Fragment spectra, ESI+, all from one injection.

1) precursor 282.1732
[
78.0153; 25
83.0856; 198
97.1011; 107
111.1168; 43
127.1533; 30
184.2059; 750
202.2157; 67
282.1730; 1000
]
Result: Formula candidates: C12H28NO4S+, score 0.81. Assuming C12H28NO4S+: assigned ions: 202.2157 C12H28NO+, 184.2059 C12H26N+, 111.1168 C8H15+, 97.1011 C7H13+, 83.0856 C6H11+. tR 3.8 min.

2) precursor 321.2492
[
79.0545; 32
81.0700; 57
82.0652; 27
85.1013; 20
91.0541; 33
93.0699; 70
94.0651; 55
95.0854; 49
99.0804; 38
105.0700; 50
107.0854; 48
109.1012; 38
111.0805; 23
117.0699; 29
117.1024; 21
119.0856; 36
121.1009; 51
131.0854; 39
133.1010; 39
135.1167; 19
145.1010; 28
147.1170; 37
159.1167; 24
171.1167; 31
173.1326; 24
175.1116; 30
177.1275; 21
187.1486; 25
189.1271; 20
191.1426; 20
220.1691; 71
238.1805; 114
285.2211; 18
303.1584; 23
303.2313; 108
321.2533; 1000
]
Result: By mass alone: 109.1012 C8H13+, 107.0854 C8H11+, 105.0700 C8H9+, 99.0804 C6H11O+, 95.0854 C7H11+, 94.0651 C6H8N+, 93.0699 C7H9+, 81.0700 C6H9+. tR 3.9 min.

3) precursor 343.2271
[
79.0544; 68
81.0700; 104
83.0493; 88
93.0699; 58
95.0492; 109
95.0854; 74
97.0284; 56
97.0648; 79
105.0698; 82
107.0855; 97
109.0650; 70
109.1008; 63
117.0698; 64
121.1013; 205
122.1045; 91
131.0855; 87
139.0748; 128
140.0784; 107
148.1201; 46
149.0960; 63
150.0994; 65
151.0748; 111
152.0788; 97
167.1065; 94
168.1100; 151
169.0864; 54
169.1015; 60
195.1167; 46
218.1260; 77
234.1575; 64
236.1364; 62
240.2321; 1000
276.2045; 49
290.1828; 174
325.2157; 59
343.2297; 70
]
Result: Tentative composition C22H31O3+. Some main peaks are unassigned, so the spectrum may be mixed. tR 3.9 min.

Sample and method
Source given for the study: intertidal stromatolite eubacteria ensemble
Mass spectrometer: Q Exactive
Preparation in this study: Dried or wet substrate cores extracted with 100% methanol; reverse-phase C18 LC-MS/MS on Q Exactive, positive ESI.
Extract: methanol (100%)
Time: day 2
Material: stromatolite substrate core
Method: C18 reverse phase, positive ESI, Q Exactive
Core depth: middle
Setting: Middle of pool
Data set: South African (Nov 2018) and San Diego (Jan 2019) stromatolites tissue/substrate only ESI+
